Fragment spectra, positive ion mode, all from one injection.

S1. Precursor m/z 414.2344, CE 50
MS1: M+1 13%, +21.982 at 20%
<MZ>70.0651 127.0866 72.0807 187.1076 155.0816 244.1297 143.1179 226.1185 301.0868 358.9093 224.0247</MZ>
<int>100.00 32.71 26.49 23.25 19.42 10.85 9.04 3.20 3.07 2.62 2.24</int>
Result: [M+H]+ of C18H31N5O6; a weak lead is CC(N)C(=O)NC(C(=O)NCC(=O)N1CCCC1C(=O)NC(C)C(=O)O)C(C)C or something close to it. Class: Polypeptides. Retention 6.6 min.
Ranked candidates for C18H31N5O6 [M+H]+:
- CC(N)C(=O)NC(C(=O)NCC(=O)N1CCCC1C(=O)NC(C)C(=O)O)C(C)C, p=0.39
- CC(NC(=O)C1CCCN1C(=O)CNC(=O)C(C)NC(=O)C(N)C(C)C)C(=O)O (in silico), p=0.03
- other, p=0.58
Peaks:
- 244.1297 C10H18N3O4+
- 187.1076 C8H15N2O3+
- 155.0816 C7H11N2O2+
- 143.1179 C7H15N2O+
- 127.0866 C6H11N2O+
- 72.0807 C4H10N+
- 70.0651 C4H8N+

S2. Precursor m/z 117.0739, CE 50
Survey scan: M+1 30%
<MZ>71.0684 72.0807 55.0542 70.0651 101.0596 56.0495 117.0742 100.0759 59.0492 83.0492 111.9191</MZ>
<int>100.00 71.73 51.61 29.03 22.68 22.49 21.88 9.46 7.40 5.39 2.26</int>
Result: Ion formula C5H10NO2+; adduct and structure open. Class: Carboxylic acids and derivatives. The selected precursor is its M+1 isotope peak. Retention 6.6 min.

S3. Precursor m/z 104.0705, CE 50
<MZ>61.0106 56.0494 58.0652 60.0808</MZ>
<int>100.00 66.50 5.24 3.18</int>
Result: Likely formula C4H9NO2 ([M+H]+, ion C4H10NO2+). Much of the strong signal is not assigned to this ion. The spectrum may be mixed. Retention 6.6 min.

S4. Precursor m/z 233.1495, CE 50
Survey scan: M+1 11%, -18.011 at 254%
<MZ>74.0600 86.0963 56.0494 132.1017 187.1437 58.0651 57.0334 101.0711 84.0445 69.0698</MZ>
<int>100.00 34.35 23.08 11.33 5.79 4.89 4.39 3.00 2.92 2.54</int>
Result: Likely formula C10H20N2O4 ([M+H]+, ion C10H21N2O4+). Class: Carboxylic acids and derivatives. Retention 6.6 min.
Ranked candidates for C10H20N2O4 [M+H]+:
- Threonylleucine, CC(C)CC(NC(=O)C(N)C(C)O)C(=O)O, p=0.30
- Thr-Ile, CCC(C)C(NC(=O)C(N)C(C)O)C(=O)O, p=0.10
- other, p=0.60
Peaks:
- 187.1437 C9H19N2O2+ (CH2O2 lost)
- 132.1017 C6H14NO2+
- 86.0963 C5H12N+
- 74.0600 C3H8NO+
- 58.0651 C3H8N+
- 57.0334 C3H5O+
- 56.0494 C3H6N+

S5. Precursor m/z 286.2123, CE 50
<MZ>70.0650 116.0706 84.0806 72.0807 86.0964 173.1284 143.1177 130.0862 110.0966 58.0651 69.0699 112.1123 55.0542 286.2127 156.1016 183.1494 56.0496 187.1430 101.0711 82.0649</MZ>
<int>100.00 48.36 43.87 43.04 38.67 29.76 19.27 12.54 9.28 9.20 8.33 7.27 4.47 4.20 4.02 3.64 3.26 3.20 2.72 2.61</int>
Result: Ion formula probably C14H28N3O3+. Class: Carboxylic acids and derivatives. The spectrum may be mixed. Retention 6.6 min.
Peaks:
- 286.2127 C14H28N3O3+ (precursor)
- 173.1284 C8H17N2O2+
- 156.1016 C8H14NO2+
- 143.1177 C7H15N2O+
- 130.0862 C6H12NO2+
- 116.0706 C5H10NO2+
- 112.1123 C7H14N+
- 110.0966 C7H12N+
- 86.0964 C5H12N+
- 84.0806 C5H10N+
- 72.0807 C4H10N+
- 70.0650 C4H8N+
- 69.0699 C5H9+
- 58.0651 C3H8N+
- 55.0542 C4H7+

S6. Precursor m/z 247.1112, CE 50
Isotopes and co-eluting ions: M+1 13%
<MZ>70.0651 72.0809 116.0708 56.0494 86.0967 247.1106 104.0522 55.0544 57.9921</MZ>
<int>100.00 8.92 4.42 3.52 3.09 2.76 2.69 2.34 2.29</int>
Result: Likely Methionylproline, CSCCC(N)C(=O)N1CCCC1C(=O)O or a close isomer (C10H18N2O3S, [M+H]+). Class: Carboxylic acids and derivatives. Retention 6.6 min.
Ranked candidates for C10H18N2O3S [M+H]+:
- Methionylproline, CSCCC(N)C(=O)N1CCCC1C(=O)O, p=0.72
- Prolyl-Methionine, CSCCC(NC(=O)C1CCCN1)C(=O)O, p=0.04
- other, p=0.24
Peaks:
- 247.1106 C10H19N2O3S+ (precursor)
- 116.0708 C5H10NO2+
- 72.0809 C4H10N+
- 70.0651 C4H8N+

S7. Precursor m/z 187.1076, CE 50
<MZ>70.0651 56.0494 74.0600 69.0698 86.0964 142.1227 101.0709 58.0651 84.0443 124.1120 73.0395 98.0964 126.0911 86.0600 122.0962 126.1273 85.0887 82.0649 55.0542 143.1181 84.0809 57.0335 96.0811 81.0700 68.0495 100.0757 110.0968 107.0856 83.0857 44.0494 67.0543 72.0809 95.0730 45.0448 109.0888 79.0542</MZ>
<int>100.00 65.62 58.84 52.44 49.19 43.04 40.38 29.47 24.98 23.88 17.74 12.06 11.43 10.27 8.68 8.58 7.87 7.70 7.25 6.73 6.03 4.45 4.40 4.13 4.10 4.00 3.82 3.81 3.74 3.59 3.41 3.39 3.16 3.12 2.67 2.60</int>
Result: Ion formula C8H15N2O3+; adduct and structure open. This scan alone may not settle the call. The spectrum may be mixed. Retention 6.6 min.
Peaks:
- 143.1181 C7H15N2O+ (CO2 lost)
- 126.0911 C7H12NO+ (CH3NO2 lost)
- 101.0709 C4H9N2O+ (C4H6O2 lost)
- 100.0757 C5H10NO+ (C3H5NO2 lost)
- 98.0964 C6H12N+ (C2H3NO3 lost)
- 96.0811 C6H10N+ (C2H5NO3 lost)
- 86.0964 C5H12N+
- 86.0600 C4H8NO+
- 84.0809 C5H10N+
- 84.0443 C4H6NO+
- 82.0649 C5H8N+
- 81.0700 C6H9+
- 74.0600 C3H8NO+
- 73.0395 C2H5N2O+
- 70.0651 C4H8N+
- 69.0698 C5H9+
- 68.0495 C4H6N+
- 58.0651 C3H8N+
- 57.0335 C3H5O+
- 56.0494 C3H6N+
- 55.0542 C4H7+

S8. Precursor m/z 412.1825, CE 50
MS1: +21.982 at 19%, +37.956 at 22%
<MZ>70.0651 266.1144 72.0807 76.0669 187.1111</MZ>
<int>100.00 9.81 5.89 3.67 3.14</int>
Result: Likely formula C17H25N5O7 ([M+H]+, ion C17H26N5O7+). Class: Polypeptides. This scan alone may not settle the call. Retention 6.6 min.
Ranked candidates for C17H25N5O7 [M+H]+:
- CC(NC(=O)C1CCCN1C(=O)CNC(=O)C1CCC(=O)N1)C(=O)NCC(=O)O (in silico), p=0.20
- other, p=0.80
Peaks:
- 72.0807 C4H10N+
- 70.0651 C4H8N+

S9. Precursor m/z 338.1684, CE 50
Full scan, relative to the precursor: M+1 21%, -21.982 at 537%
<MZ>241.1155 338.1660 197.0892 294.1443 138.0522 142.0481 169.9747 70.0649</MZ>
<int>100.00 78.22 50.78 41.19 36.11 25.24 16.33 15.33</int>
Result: Tentative formulas, best first: C14H25N3NaO5+, score 0.35. Fragments with one fitting formula: 70.0649 C4H8N+. Commonly read as 70.0649 (proline immonium), though other structures fit. Retention 6.6 min.

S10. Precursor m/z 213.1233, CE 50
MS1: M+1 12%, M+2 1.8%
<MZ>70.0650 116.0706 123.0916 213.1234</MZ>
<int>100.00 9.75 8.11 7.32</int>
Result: [M+H]+ of C10H16N2O3; a weak lead is Pro-Pro, O=C(O)C1CCCN1C(=O)C1CCCN1 or something close to it. Class: Carboxylic acids and derivatives. Retention 6.7 min.
Ranked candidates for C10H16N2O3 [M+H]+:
- Pro-Pro, O=C(O)C1CCCN1C(=O)C1CCCN1, p=0.58
- other, p=0.42
Peaks:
- 213.1234 C10H17N2O3+ (precursor)
- 123.0916 C7H11N2+ (C3H6O3 lost)
- 116.0706 C5H10NO2+ (C5H7NO lost)
- 70.0650 C4H8N+

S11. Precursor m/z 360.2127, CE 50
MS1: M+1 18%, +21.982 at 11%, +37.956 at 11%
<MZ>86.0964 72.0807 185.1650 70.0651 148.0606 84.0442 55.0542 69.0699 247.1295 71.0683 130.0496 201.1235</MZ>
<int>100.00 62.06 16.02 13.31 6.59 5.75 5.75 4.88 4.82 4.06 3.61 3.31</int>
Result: [M+H]+ of C16H29N3O6; a weak lead is Ile-Val-Glu, CCC(C)C(N)C(=O)NC(C(=O)NC(CCC(=O)O)C(=O)O)C(C)C or something close to it. Class: Polypeptides. Retention 6.7 min.
Ranked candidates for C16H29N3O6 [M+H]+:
- Ile-Val-Glu, CCC(C)C(N)C(=O)NC(C(=O)NC(CCC(=O)O)C(=O)O)C(C)C, p=0.42
- Leu-Val-Glu, CC(C)CC(N)C(=O)NC(C(=O)NC(CCC(=O)O)C(=O)O)C(C)C, p=0.06
- Val-Ile-Glu, CCC(C)C(NC(=O)C(N)C(C)C)C(=O)NC(CCC(=O)O)C(=O)O, p=0.04
- other, p=0.48
Peaks:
- 247.1295 C10H19N2O5+
- 185.1650 C10H21N2O+
- 148.0606 C5H10NO4+
- 86.0964 C5H12N+
- 84.0442 C4H6NO+
- 72.0807 C4H10N+
- 70.0651 C4H8N+
- 69.0699 C5H9+
- 55.0542 C4H7+

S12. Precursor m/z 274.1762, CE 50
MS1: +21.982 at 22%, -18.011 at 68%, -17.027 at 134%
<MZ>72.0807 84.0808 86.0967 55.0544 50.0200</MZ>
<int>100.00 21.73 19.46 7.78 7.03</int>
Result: Ion formula probably C12H24N3O4+. Class: Carboxylic acids and derivatives. Retention 6.7 min.
Peaks:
- 86.0967 C5H12N+
- 84.0808 C5H10N+
- 72.0807 C4H10N+
- 55.0544 C4H7+

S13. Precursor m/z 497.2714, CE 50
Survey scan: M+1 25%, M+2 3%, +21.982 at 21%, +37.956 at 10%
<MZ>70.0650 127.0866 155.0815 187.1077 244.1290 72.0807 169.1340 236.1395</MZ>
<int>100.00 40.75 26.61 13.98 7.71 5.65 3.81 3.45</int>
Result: [M+H]+ of C22H36N6O7; a weak lead is CC(NC(=O)C1CCCN1C(=O)CNC(=O)C(NC(=O)C1CCCN1C(=O)CN)C(C)C)C(=O)O or something close to it. Class: Polypeptides. Retention 6.7 min.
Ranked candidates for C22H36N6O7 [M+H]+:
- CC(NC(=O)C1CCCN1C(=O)CNC(=O)C(NC(=O)C1CCCN1C(=O)CN)C(C)C)C(=O)O, p=0.55
- other, p=0.45
Peaks:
- 244.1290 C10H18N3O4+
- 187.1077 C8H15N2O3+
- 155.0815 C7H11N2O2+
- 127.0866 C6H11N2O+
- 72.0807 C4H10N+
- 70.0650 C4H8N+

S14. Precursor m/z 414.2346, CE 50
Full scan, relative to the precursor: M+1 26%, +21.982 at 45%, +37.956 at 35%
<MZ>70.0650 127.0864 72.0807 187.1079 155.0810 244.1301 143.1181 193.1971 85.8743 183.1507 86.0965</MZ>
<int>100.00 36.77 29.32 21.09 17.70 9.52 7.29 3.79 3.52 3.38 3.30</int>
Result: [M+H]+ of C18H31N5O6; a weak lead is CC(N)C(=O)NC(C(=O)NCC(=O)N1CCCC1C(=O)NC(C)C(=O)O)C(C)C or something close to it. Class: Polypeptides. Retention 6.7 min.
Ranked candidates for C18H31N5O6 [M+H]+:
- CC(N)C(=O)NC(C(=O)NCC(=O)N1CCCC1C(=O)NC(C)C(=O)O)C(C)C, p=0.39
- CC(NC(=O)C1CCCN1C(=O)CNC(=O)C(C)NC(=O)C(N)C(C)C)C(=O)O (in silico), p=0.03
- other, p=0.58
Peaks:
- 187.1079 C8H15N2O3+
- 155.0810 C7H11N2O2+
- 143.1181 C7H15N2O+
- 127.0864 C6H11N2O+
- 72.0807 C4H10N+
- 70.0650 C4H8N+

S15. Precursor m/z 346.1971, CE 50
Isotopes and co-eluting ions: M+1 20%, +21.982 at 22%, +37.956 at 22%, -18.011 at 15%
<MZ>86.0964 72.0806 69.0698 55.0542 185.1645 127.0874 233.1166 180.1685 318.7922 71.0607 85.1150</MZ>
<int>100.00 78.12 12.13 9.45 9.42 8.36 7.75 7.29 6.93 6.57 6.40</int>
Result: [M+H]+ of C15H27N3O6; a weak lead is Leu-Asp-Val, CC(C)CC(N)C(=O)NC(CC(=O)O)C(=O)NC(C(=O)O)C(C)C or something close to it. Class: Polypeptides. Retention 6.7 min.
Peaks:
- 233.1166 C14H17O3+
- 185.1645 C10H21N2O+
- 127.0874 C6H11N2O+
- 86.0964 C5H12N+
- 72.0806 C4H10N+
- 71.0607 C3H7N2+
- 69.0698 C5H9+
- 55.0542 C4H7+

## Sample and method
Mass spectrometer: Thermo Orbitrap Exploris 240
This injection: run type: pooled QC; material: Bacterial cells
Project: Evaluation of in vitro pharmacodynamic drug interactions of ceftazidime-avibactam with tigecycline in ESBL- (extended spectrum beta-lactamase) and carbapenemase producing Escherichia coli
